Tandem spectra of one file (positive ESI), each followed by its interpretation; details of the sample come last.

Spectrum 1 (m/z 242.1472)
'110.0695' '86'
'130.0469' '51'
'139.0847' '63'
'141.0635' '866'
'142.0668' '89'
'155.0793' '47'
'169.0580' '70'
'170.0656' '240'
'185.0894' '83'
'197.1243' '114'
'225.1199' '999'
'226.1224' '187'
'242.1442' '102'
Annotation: Mass differences fit NH3 to 225.1199. Candidate ion formulas, none certain: C9H21N3NaO3+ (68% of fragment height). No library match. It comes off at 1.0 min.

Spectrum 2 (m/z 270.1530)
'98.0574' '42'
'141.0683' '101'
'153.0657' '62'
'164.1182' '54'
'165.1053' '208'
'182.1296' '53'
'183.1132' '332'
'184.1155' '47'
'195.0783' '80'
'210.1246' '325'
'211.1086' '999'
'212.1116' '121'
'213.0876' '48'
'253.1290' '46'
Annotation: No confident formula. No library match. It comes off at 1.0 min.

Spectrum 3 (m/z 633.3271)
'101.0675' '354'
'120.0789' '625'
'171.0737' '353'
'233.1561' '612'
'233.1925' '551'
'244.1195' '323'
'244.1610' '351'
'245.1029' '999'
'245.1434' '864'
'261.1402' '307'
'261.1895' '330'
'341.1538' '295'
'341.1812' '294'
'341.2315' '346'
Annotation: C30H45N6O9+; most likely C30H44N6O9 as [M+H]+. No structure assigned. This scan alone may not settle the call. (p = 0.77). It comes off at 4.2 min.
Peak assignments: 244.1195 = C12H14N5O+ | 341.2315 = C19H33O5+

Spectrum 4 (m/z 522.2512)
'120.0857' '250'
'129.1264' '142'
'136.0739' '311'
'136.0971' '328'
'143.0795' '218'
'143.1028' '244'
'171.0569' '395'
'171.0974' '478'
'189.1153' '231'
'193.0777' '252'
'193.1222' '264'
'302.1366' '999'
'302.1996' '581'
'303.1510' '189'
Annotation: Small ions: 136.0971 C5H14NO3+. No confident formula. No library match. It comes off at 4.2 min.

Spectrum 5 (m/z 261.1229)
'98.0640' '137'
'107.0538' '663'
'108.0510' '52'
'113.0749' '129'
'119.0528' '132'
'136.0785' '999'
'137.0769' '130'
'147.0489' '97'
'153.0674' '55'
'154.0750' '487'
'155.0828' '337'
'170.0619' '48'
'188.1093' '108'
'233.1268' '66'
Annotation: Ion formula C14H17N2O3+; adduct and structure open. This scan alone may not settle the call. Much of the strong signal is not assigned to this ion. It comes off at 4.3 min.

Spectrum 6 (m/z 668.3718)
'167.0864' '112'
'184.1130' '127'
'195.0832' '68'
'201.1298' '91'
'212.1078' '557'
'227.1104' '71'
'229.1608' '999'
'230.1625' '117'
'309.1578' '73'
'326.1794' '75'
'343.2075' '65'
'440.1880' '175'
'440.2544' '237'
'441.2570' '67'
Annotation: Tentative composition C29H50N9O9+. This spectrum alone may not be enough to confirm it. It comes off at 4.6 min.

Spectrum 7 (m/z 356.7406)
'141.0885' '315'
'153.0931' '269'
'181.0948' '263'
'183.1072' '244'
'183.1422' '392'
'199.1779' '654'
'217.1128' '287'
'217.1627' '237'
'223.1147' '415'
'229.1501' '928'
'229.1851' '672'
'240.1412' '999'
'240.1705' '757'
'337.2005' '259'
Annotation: No confident formula. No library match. It comes off at 4.7 min.

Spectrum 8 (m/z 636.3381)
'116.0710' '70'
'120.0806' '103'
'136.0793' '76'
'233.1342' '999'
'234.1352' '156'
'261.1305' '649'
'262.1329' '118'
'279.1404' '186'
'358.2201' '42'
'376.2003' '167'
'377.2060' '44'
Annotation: C34H46N5O7+; most likely C34H45N5O7 as [M+H]+. No structure assigned. It comes off at 4.8 min.

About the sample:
Sample origin: Cutibacterium acnes
Instrument: maXis
Study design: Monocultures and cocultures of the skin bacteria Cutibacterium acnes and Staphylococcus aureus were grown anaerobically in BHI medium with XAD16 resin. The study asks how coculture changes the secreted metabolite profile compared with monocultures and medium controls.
Strain: KPA171202
Treatment: monoculture
Method: C18 reversed phase, maXis Q-TOF, ESI positive
Material: culture XAD16 extract
Setting: anaerobic
Medium: BHI with XAD16
Extract: methanol-water (4:1)
Data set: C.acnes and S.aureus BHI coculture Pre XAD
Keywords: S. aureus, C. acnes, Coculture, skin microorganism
